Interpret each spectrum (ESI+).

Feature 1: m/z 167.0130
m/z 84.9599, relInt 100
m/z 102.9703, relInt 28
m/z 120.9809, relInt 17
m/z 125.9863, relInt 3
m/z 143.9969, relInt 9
Reads as inorganic or metal-containing ion. tR 460 s.

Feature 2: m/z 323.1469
m/z 97.0648, relInt 2, label C6H9O+
m/z 123.0418, relInt 8, label C5H8NaO2+
m/z 123.0805, relInt 4, label C8H11O+
m/z 137.0571, relInt 4, label C6H10NaO2+ (loss of C9H14O4)
m/z 177.0884, relInt 5, label C9H14NaO2+ (loss of C6H10O4)
m/z 179.0685, relInt 3, label C8H12NaO3+ (loss of C7H12O3)
m/z 193.0832, relInt 5, label C9H14NaO3+ (loss of C6H10O3)
m/z 205.0836, relInt 3, label C10H14NaO3+ (loss of C5H10O3)
m/z 207.1003, relInt 3, label C10H16NaO3+ (loss of C5H8O3)
m/z 209.0790, relInt 9, label C9H14NaO4+ (loss of C6H10O2)
m/z 219.0991, relInt 3, label C11H16NaO3+ (loss of C4H8O3)
m/z 235.1306, relInt 14, label C12H20NaO3+ (loss of C3H4O3)
m/z 237.1095, relInt 4, label C11H18NaO4+ (loss of C4H6O2)
m/z 263.1254, relInt 3, label C13H20NaO4+ (loss of C2H4O2)
m/z 265.1050, relInt 26, label C12H18NaO5+ (loss of C3H6O)
m/z 277.1404, relInt 2, label C14H22NaO4+ (loss of CH2O2)
m/z 305.1365, relInt 2, label C15H22NaO5+ (loss of H2O)
m/z 323.1469, relInt 100, label C15H24NaO6+ (precursor)
Ion C15H24NaO6+, likely [M+Na]+ of C15H24O6; structure open. tR 491 s.

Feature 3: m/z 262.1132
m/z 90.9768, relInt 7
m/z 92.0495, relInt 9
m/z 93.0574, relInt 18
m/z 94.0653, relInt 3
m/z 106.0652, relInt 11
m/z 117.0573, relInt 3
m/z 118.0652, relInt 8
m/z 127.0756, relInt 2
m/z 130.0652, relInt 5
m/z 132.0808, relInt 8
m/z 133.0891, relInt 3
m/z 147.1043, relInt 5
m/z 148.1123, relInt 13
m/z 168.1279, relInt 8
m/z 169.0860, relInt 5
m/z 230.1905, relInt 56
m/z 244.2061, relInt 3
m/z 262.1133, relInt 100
No confident formula. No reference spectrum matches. tR 453 s.

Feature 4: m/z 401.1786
m/z 83.0104, relInt 6, label C2H4NaO2+
m/z 121.0626, relInt 21, label C6H10NaO+
m/z 123.0417, relInt 100, label C5H8NaO2+
m/z 123.0809, relInt 4
m/z 125.0208, relInt 5, label C4H6NaO3+
m/z 137.0574, relInt 66, label C6H10NaO2+
m/z 164.0805, relInt 7
m/z 165.0525, relInt 8, label C7H10NaO3+
m/z 179.0678, relInt 18, label C8H12NaO3+
m/z 195.0988, relInt 7, label C9H16NaO3+
m/z 197.0783, relInt 38, label C8H14NaO4+
m/z 211.0943, relInt 47, label C9H16NaO4+ (loss of C8H14O5)
m/z 237.1103, relInt 5, label C11H18NaO4+ (loss of C6H12O5)
m/z 253.1050, relInt 7, label C11H18NaO5+ (loss of C6H12O4)
m/z 262.7042, relInt 5
m/z 269.7112, relInt 6
m/z 271.1155, relInt 24, label C11H20NaO6+ (loss of C6H10O3)
m/z 401.1770, relInt 24, label C17H30NaO9+ (precursor)
Ion C17H30NaO9+, likely [M+Na]+ of C17H30O9; structure open. A better scan would help confirm this. tR 457 s.

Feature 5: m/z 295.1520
m/z 90.9767, relInt 79
m/z 107.0493, relInt 6, label C7H7O+ (loss of C7H17NaO4)
m/z 113.0600, relInt 6, label C6H9O2+ (loss of C8H15NaO3)
m/z 123.0417, relInt 41, label C5H8NaO2+ (loss of C9H16O3)
m/z 123.0805, relInt 9, label C8H11O+ (loss of C6H13NaO4)
m/z 137.0576, relInt 9, label C6H10NaO2+ (loss of C8H14O3)
m/z 149.0233, relInt 5
m/z 158.9642, relInt 34
m/z 179.0681, relInt 34, label C8H12NaO3+ (loss of C6H12O2)
m/z 181.0836, relInt 8, label C8H14NaO3+ (loss of C6H10O2)
m/z 195.0993, relInt 34, label C9H16NaO3+ (loss of C5H8O2)
m/z 207.0993, relInt 7, label C10H16NaO3+ (loss of C4H8O2)
m/z 221.1154, relInt 6, label C11H18NaO3+ (loss of C3H6O2)
m/z 226.9511, relInt 8
m/z 235.1311, relInt 6, label C12H20NaO3+ (loss of C2H4O2)
m/z 237.1100, relInt 84, label C11H18NaO4+ (loss of C3H6O)
m/z 274.7039, relInt 7
m/z 295.1518, relInt 100, label C14H24NaO5+ (precursor)
Best ion formula, uncertain: C14H24NaO5+. tR 540 s.

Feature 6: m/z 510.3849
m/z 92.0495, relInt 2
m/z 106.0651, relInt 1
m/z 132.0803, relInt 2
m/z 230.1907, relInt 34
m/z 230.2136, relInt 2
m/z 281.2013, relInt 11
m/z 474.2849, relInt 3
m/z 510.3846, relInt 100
Fragments with one fitting formula: 92.0495 C6H6N+. Formula candidates: C35H48N3+, score 0.31. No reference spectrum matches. tR 479 s.

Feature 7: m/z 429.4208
m/z 81.0701, relInt 10, label C6H9+
m/z 95.0855, relInt 7, label C7H11+
m/z 109.1013, relInt 4, label C8H13+
m/z 121.1008, relInt 3
m/z 123.0416, relInt 5
m/z 135.1168, relInt 3
m/z 138.1278, relInt 4
m/z 140.1434, relInt 100, label C9H18N+
m/z 149.1326, relInt 4, label C11H17+
m/z 230.1905, relInt 9, label C16H24N+ (loss of C13H29N)
m/z 262.7039, relInt 23
m/z 290.2839, relInt 5, label C20H36N+ (loss of C9H17N)
m/z 295.2167, relInt 7
m/z 344.3312, relInt 13, label C24H42N+ (loss of C5H11N)
m/z 429.4206, relInt 35, label C29H53N2+ (precursor)
[M+H]+ of C29H52N2; a weak lead is CC(C)=CCNCCCCN(CC=C(C)C)CC1C(C)=CCC2C(C)(C)CCCC12C or something close to it. tR 534 s.
Chance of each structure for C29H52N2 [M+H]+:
CC(C)=CCNCCCCN(CC=C(C)C)CC1C(C)=CCC2C(C)(C)CCCC12C: 0.33
none of these: 0.67

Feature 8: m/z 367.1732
m/z 93.0700, relInt 9, label C7H9+
m/z 109.0650, relInt 10, label C7H9O+
m/z 121.0630, relInt 14, label C6H10NaO+
m/z 123.0417, relInt 100, label C5H8NaO2+
m/z 137.0573, relInt 41, label C6H10NaO2+
m/z 165.0522, relInt 9, label C7H10NaO3+
m/z 177.0880, relInt 13, label C9H14NaO2+ (loss of C8H14O5)
m/z 179.0681, relInt 33, label C8H12NaO3+ (loss of C9H16O4)
m/z 193.0834, relInt 20, label C9H14NaO3+ (loss of C8H14O4)
m/z 195.0986, relInt 11, label C9H16NaO3+ (loss of C8H12O4)
m/z 209.0780, relInt 9, label C9H14NaO4+ (loss of C8H14O3)
m/z 221.1158, relInt 9, label C11H18NaO3+ (loss of C6H10O4)
m/z 237.1098, relInt 86, label C11H18NaO4+ (loss of C6H10O3)
m/z 253.1058, relInt 8, label C11H18NaO5+ (loss of C6H10O2)
m/z 293.1362, relInt 24, label C14H22NaO5+ (loss of C3H6O2)
m/z 309.1304, relInt 15, label C14H22NaO6+ (loss of C3H6O)
m/z 309.1668, relInt 11, label C15H26NaO5+ (loss of C2H2O2)
m/z 367.1725, relInt 83, label C17H28NaO7+ (precursor)
Ion C17H28NaO7+, likely [M+Na]+ of C17H28O7; structure open. tR 518 s.

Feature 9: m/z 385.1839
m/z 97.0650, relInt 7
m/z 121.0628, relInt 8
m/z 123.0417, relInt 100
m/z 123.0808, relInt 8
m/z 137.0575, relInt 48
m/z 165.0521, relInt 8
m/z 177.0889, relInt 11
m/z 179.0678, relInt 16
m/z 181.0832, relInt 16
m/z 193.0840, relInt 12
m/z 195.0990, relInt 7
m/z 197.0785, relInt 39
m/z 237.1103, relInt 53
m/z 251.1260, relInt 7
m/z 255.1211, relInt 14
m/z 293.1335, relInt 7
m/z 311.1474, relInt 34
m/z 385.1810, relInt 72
Fragments with one fitting formula: 123.0808 C8H11O+, 97.0650 C6H9O+. Formula candidates: C17H30NaO8+, score 0.19. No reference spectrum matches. tR 505 s.

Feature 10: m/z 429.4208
m/z 84.0811, relInt 4, label C5H10N+
m/z 98.0964, relInt 8, label C6H12N+
m/z 138.1279, relInt 14, label C9H16N+
m/z 140.1435, relInt 100, label C9H18N+
m/z 290.2844, relInt 12, label C20H36N+ (loss of C9H17N)
m/z 429.4209, relInt 24, label C29H53N2+ (precursor)
[M+H]+ of C29H52N2; a weak lead is CC(C)=CCNCCCCN(CC=C(C)C)CC1C(C)=CCC2C(C)(C)CCCC12C or something close to it. tR 480 s.
Chance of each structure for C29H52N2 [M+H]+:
CC(C)=CCNCCCCN(CC=C(C)C)CC1C(C)=CCC2C(C)(C)CCCC12C: 0.25
none of these: 0.75

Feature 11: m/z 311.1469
m/z 97.0648, relInt 9, label C6H9O+
m/z 109.1012, relInt 6, label C8H13+
m/z 121.0622, relInt 7, label C6H10NaO+ (loss of C8H14O5)
m/z 123.0417, relInt 61, label C5H8NaO2+ (loss of C9H16O4)
m/z 123.0806, relInt 13, label C8H11O+ (loss of C6H13NaO5)
m/z 125.0208, relInt 7, label C4H6NaO3+ (loss of C10H18O3)
m/z 137.0571, relInt 16, label C6H10NaO2+ (loss of C8H14O4)
m/z 179.0684, relInt 16, label C8H12NaO3+ (loss of C6H12O3)
m/z 181.0836, relInt 35, label C8H14NaO3+ (loss of C6H10O3)
m/z 193.0836, relInt 16, label C9H14NaO3+ (loss of C5H10O3)
m/z 195.0993, relInt 7, label C9H16NaO3+ (loss of C5H8O3)
m/z 197.0790, relInt 7, label C8H14NaO4+ (loss of C6H10O2)
m/z 237.1100, relInt 53, label C11H18NaO4+ (loss of C3H6O2)
m/z 243.0968, relInt 10
m/z 253.1035, relInt 6
m/z 253.1413, relInt 7, label C12H22NaO4+ (loss of C2H2O2)
m/z 293.2100, relInt 15
m/z 311.1463, relInt 100, label C14H24NaO6+ (precursor)
Ion C14H24NaO6+, likely [M+Na]+ of C14H24O6; structure open. tR 487 s.

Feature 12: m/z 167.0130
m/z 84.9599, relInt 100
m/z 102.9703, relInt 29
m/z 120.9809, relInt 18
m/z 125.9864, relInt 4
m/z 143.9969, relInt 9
Reads as inorganic or metal-containing ion. tR 538 s.

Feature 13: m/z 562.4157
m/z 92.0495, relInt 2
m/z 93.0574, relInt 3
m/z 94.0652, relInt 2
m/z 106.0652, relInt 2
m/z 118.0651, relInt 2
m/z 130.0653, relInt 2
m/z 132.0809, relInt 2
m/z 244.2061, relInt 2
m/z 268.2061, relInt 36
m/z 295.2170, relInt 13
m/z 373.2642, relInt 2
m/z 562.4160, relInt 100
Fragments with one fitting formula: 132.0809 C9H10N+, 106.0652 C7H8N+, 92.0495 C6H6N+. Formula candidates: C39H52N3+, score 0.30. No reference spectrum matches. tR 452 s.

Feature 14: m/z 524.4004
m/z 92.0494, relInt 1, label C6H6N+
m/z 93.0575, relInt 1
m/z 106.0652, relInt 2, label C7H8N+
m/z 230.1905, relInt 33, label C16H24N+
m/z 244.2075, relInt 2
m/z 295.2170, relInt 12, label C20H27N2+
m/z 335.2469, relInt 2
m/z 524.4002, relInt 100, label C36H50N3+ (precursor)
Best ion formula, uncertain: C36H50N3+. Likely class: Pyridines and derivatives. tR 492 s.
Chance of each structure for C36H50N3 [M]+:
C(=CCc1cccnc1)CCCCCCCC[n+]1cccc(CCCCCCC=CCCc2cccnc2)c1: 0.12
none of these: 0.88

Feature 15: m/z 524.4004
m/z 93.0575, relInt 1
m/z 97.0650, relInt 1
m/z 99.0440, relInt 1
m/z 106.0654, relInt 1, label C7H8N+
m/z 118.0649, relInt 1, label C8H8N+
m/z 120.0808, relInt 1
m/z 230.1906, relInt 27, label C16H24N+
m/z 244.2063, relInt 1, label C17H26N+
m/z 281.2010, relInt 1
m/z 295.2168, relInt 10, label C20H27N2+
m/z 335.2487, relInt 2, label C23H31N2+ (loss of C13H19N)
m/z 524.4002, relInt 100, label C36H50N3+ (precursor)
Best ion formula, uncertain: C36H50N3+. Likely class: Pyridines and derivatives. tR 535 s.
Chance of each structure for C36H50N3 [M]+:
C(=CCc1cccnc1)CCCCCCCC[n+]1cccc(CCCCCCC=CCCc2cccnc2)c1: 0.12
none of these: 0.88

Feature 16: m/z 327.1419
m/z 95.0857, relInt 10, label C7H11+
m/z 97.0652, relInt 13, label C6H9O+
m/z 99.0807, relInt 9, label C6H11O+
m/z 121.0626, relInt 46, label C6H10NaO+
m/z 121.1011, relInt 9, label C9H13+
m/z 123.0417, relInt 100, label C5H8NaO2+
m/z 123.0805, relInt 18, label C8H11O+
m/z 125.0212, relInt 26, label C4H6NaO3+
m/z 137.0573, relInt 79, label C6H10NaO2+ (loss of C8H14O5)
m/z 139.0733, relInt 9, label C6H12NaO2+ (loss of C8H12O5)
m/z 164.0806, relInt 9
m/z 165.0526, relInt 9, label C7H10NaO3+ (loss of C7H14O4)
m/z 179.0677, relInt 24, label C8H12NaO3+ (loss of C6H12O4)
m/z 195.1007, relInt 20, label C11H15O3+ (loss of C3H9NaO4)
m/z 197.0785, relInt 67, label C8H14NaO4+ (loss of C6H10O3)
m/z 237.1096, relInt 12, label C11H18NaO4+ (loss of C3H6O3)
m/z 253.1046, relInt 26, label C11H18NaO5+ (loss of C3H6O2)
m/z 327.1411, relInt 67, label C14H24NaO7+ (precursor)
Ion C14H24NaO7+, likely [M+Na]+ of C14H24O7; structure open. tR 496 s.

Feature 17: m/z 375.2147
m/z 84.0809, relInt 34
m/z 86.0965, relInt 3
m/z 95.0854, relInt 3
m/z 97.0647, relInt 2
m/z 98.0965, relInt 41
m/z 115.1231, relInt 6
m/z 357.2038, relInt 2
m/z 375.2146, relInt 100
Formula candidates: C18H27N6O3+, score 0.66. The first would be C18H26N6O3 as [M+H]+. Under C18H27N6O3+: main product ions: 357.2038 C18H25N6O2+, 115.1231 C6H15N2+, 98.0965 C6H12N+, 95.0854 C7H11+, 86.0965 C5H12N+, 84.0809 C5H10N+. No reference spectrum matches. tR 498 s.

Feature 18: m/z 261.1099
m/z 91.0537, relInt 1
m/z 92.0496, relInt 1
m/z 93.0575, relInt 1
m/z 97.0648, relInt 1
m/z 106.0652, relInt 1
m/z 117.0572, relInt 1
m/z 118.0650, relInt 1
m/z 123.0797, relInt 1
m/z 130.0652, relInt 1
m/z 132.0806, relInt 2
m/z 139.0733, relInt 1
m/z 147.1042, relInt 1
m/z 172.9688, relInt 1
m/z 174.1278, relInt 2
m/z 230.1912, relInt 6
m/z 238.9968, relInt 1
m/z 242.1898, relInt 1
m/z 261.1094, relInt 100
Ion formula C13H18NaO4+; adduct and structure open. Another ion of the same compound would help confirm this. tR 450 s.

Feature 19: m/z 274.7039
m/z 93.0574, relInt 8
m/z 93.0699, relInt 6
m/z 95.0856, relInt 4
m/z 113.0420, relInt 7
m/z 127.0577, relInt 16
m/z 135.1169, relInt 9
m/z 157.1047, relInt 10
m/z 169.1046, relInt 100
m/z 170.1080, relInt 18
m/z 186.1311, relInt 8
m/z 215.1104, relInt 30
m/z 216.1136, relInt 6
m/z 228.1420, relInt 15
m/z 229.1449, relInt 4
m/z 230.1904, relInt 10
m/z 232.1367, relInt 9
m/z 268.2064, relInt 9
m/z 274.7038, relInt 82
No confident formula. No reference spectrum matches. tR 503 s.

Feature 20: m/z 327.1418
m/z 97.0650, relInt 13, label C6H9O+
m/z 121.0627, relInt 32, label C6H10NaO+
m/z 121.1009, relInt 10, label C9H13+
m/z 123.0416, relInt 100, label C5H8NaO2+
m/z 123.0804, relInt 15, label C8H11O+
m/z 125.0212, relInt 26, label C4H6NaO3+
m/z 137.0573, relInt 86, label C6H10NaO2+ (loss of C8H14O5)
m/z 143.0857, relInt 12, label C11H11+ (loss of C3H13NaO7)
m/z 155.0675, relInt 9, label C6H12NaO3+ (loss of C8H12O4)
m/z 179.0681, relInt 15, label C8H12NaO3+ (loss of C6H12O4)
m/z 181.0840, relInt 16, label C8H14NaO3+ (loss of C6H10O4)
m/z 197.0784, relInt 66, label C8H14NaO4+ (loss of C6H10O3)
m/z 199.1481, relInt 11
m/z 237.1096, relInt 12, label C11H18NaO4+ (loss of C3H6O3)
m/z 253.1065, relInt 25, label C13H17O5+ (loss of CH7NaO2)
m/z 253.1413, relInt 10, label C12H22NaO4+ (loss of C2H2O3)
m/z 259.1281, relInt 10
m/z 327.1416, relInt 57, label C14H24NaO7+ (precursor)
Ion C14H24NaO7+, likely [M+Na]+ of C14H24O7; structure open. tR 527 s.

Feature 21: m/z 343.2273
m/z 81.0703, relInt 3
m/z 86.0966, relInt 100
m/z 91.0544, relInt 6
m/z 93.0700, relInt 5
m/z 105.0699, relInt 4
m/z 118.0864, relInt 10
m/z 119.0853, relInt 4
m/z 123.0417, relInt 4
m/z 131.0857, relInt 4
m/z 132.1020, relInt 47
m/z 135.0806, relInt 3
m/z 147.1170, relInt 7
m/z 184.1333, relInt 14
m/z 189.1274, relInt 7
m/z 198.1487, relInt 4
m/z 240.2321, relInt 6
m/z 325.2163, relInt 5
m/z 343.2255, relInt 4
Fragments with one fitting formula: 147.1170 C11H15+, 132.1020 C6H14NO2+, 118.0864 C5H12NO2+, 91.0544 C7H7+, 86.0966 C5H12N+. No confident formula. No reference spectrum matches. tR 520 s.

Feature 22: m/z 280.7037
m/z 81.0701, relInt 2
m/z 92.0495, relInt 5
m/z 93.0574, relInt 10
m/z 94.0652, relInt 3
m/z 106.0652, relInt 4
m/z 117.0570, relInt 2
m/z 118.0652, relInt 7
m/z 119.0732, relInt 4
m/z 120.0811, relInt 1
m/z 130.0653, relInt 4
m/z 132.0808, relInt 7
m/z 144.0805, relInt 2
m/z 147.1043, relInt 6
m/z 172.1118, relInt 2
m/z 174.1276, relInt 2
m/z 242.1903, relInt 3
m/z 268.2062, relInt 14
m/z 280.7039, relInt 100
No confident formula. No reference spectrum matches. tR 448 s.

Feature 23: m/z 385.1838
m/z 97.0652, relInt 11, label C6H9O+
m/z 113.0595, relInt 8, label C6H9O2+
m/z 121.0628, relInt 13, label C6H10NaO+
m/z 123.0418, relInt 100, label C5H8NaO2+
m/z 137.0574, relInt 59, label C6H10NaO2+
m/z 177.0885, relInt 17, label C9H14NaO2+
m/z 179.0680, relInt 18, label C8H12NaO3+
m/z 181.0841, relInt 20, label C8H14NaO3+
m/z 183.0628, relInt 7, label C7H12NaO4+
m/z 193.0839, relInt 10, label C9H14NaO3+ (loss of C8H16O5)
m/z 195.0994, relInt 8, label C9H16NaO3+ (loss of C8H14O5)
m/z 197.0785, relInt 50, label C8H14NaO4+ (loss of C9H16O4)
m/z 211.0937, relInt 11, label C9H16NaO4+ (loss of C8H14O4)
m/z 223.0949, relInt 12, label C10H16NaO4+ (loss of C7H14O4)
m/z 237.1099, relInt 50, label C11H18NaO4+ (loss of C6H12O4)
m/z 255.1209, relInt 19, label C11H20NaO5+ (loss of C6H10O3)
m/z 311.1477, relInt 28, label C14H24NaO6+ (loss of C3H6O2)
m/z 385.1831, relInt 78, label C17H30NaO8+ (precursor)
Best ion formula, uncertain: C17H30NaO8+. tR 477 s.

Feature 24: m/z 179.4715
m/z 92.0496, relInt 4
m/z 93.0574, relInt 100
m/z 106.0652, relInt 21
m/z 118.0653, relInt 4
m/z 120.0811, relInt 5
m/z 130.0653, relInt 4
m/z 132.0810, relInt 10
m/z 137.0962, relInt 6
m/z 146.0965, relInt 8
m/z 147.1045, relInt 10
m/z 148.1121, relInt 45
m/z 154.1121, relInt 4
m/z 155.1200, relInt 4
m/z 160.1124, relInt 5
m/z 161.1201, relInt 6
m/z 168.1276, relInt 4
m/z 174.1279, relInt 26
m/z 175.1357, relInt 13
No confident formula. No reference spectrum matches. tR 457 s.

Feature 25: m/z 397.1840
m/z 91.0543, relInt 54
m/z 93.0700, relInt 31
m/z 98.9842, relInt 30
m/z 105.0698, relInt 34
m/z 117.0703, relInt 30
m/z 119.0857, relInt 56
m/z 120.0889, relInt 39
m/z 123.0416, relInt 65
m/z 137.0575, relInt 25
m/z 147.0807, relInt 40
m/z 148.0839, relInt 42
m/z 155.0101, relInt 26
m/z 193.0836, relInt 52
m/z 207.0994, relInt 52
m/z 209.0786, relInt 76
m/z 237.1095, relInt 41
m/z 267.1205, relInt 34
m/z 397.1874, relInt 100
Fragments with one fitting formula: 119.0857 C9H11+, 117.0703 C9H9+, 105.0698 C8H9+, 93.0700 C7H9+, 91.0543 C7H7+. No confident formula. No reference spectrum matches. tR 518 s.

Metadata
Species named by the depositors: Coral
MS platform: Q Exactive
Study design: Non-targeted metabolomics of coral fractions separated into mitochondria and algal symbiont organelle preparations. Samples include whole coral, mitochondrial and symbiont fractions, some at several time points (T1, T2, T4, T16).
Study: Coral Organelles
